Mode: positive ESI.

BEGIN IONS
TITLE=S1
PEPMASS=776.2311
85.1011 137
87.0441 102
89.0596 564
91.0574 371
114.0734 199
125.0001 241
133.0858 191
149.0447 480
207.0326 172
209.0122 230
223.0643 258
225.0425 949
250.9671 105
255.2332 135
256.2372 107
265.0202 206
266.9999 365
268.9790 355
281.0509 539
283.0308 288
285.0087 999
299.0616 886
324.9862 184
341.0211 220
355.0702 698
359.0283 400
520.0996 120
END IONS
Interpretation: Small ions: 149.0447 C5H9O5+, 133.0858 C6H13O3+, 89.0596 C4H9O2+, 87.0441 C4H7O2+, 85.1011 C6H13+. Possible markers: 133.0858 (polyethylene glycol unit), 89.0596 (polyethylene glycol unit). Elutes at 0.8 min. Energy setting: 50.

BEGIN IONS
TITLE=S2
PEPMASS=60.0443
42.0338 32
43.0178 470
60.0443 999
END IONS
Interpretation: The ion is C2H6NO+. Class: Carboximidic acids and derivatives. Elutes at 0.8 min. Energy setting: 50.
Annotated peaks: 42.0338: C2H4N+ loss of H2O; 43.0178: C2H3O+ loss of NH3; 60.0443: precursor

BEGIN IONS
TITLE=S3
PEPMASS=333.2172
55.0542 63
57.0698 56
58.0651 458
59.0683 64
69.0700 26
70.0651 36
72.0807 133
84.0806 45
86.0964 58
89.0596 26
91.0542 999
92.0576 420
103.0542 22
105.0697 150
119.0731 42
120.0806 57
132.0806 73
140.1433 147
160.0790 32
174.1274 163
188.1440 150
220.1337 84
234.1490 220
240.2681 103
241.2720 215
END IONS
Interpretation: Best ion formula, uncertain: C19H29N2O3+. Elutes at 0.8 min. Energy setting: 50.
Annotated peaks: 55.0542: C4H7+; 57.0698: C4H9+; 58.0651: C3H8N+; 72.0807: C4H10N+; 84.0806: C5H10N+; 86.0964: C5H12N+; 91.0542: C7H7+; 105.0697: C8H9+; 120.0806: C8H10N+; 132.0806: C9H10N+; 140.1433: C9H18N+; 174.1274: C12H16N+; 188.1440: C13H18N+; 220.1337: C13H18NO2+; 234.1490: C14H20NO2+ loss of C5H9NO

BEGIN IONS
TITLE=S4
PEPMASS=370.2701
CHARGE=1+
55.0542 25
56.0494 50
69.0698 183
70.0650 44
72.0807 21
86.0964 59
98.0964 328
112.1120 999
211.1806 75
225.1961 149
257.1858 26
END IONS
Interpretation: Likely formula C19H35N3O4 ([M+H]+, ion C19H36N3O4+). Elutes at 0.8 min. Energy setting: 50.
Annotated peaks: 56.0494: C3H6N+; 69.0698: C5H9+; 70.0650: C4H8N+; 86.0964: C5H12N+; 98.0964: C6H12N+; 112.1120: C7H14N+; 211.1806: C12H23N2O+; 225.1961: C13H25N2O+

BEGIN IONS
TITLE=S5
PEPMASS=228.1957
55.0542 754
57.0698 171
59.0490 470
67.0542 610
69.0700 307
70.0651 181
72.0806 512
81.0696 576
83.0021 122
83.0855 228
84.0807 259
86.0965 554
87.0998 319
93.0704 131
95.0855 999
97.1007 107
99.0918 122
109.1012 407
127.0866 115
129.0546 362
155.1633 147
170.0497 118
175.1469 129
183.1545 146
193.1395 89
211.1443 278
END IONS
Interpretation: Likely formula C13H25NO2 ([M+H]+, ion C13H26NO2+). Elutes at 0.8 min. Energy setting: 50.
Possible structures for C13H25NO2 [M+H]+ (probability): 13-aminotridec-8-enoic acid, NCCCCC=CCCCCCCC(=O)O (0.29); 2-aminotridec-12-enoic acid, C=CCCCCCCCCCC(N)C(=O)O (0.04); 12-oxotridecanamide, CC(=O)CCCCCCCCCCC(N)=O (0.03); not listed (0.64)
Annotated peaks: 55.0542: C4H7+; 57.0698: C4H9+; 59.0490: C3H7O+; 67.0542: C5H7+; 69.0700: C5H9+; 70.0651: C4H8N+; 72.0806: C4H10N+; 81.0696: C6H9+; 83.0855: C6H11+; 84.0807: C5H10N+; 86.0965: C5H12N+; 93.0704: C7H9+; 95.0855: C7H11+; 97.1007: C7H13+; 109.1012: C8H13+

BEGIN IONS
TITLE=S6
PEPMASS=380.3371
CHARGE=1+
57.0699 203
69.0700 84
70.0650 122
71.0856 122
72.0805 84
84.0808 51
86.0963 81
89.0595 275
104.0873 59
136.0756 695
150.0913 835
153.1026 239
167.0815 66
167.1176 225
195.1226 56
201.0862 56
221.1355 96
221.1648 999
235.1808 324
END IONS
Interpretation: Best ion formula, uncertain: C20H46NO5+. A better scan would help confirm this. Elutes at 0.8 min. Energy setting: 50.

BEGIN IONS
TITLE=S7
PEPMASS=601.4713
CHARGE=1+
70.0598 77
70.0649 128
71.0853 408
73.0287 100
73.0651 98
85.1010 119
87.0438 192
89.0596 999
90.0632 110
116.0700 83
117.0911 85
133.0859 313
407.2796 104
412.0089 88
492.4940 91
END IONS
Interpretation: Polidocanol, CCCCCCCCCCCCOCCOCCOCCOCCOCCOCCOCCOCCOCCO or a close isomer (C30H62O10, [M+NH4]+). Class: Organooxygen compounds. What was isolated is the M+1 isotope of that ion. Elutes at 0.8 min. Energy setting: 50.

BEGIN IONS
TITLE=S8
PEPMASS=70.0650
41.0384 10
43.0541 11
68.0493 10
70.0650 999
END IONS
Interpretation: The ion is C4H8N+. Elutes at 0.8 min. Energy setting: 50.
Annotated peaks: 41.0384: C3H5+ loss of CH3N; 43.0541: C3H7+ loss of HCN; 70.0650: precursor

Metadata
Source: Escherichia coli
Acquired on: Thermo Orbitrap Exploris 240
This injection: strain: clinical isolate; time: 2 h; dose: 4x MIC; material: culture supernatant
Study: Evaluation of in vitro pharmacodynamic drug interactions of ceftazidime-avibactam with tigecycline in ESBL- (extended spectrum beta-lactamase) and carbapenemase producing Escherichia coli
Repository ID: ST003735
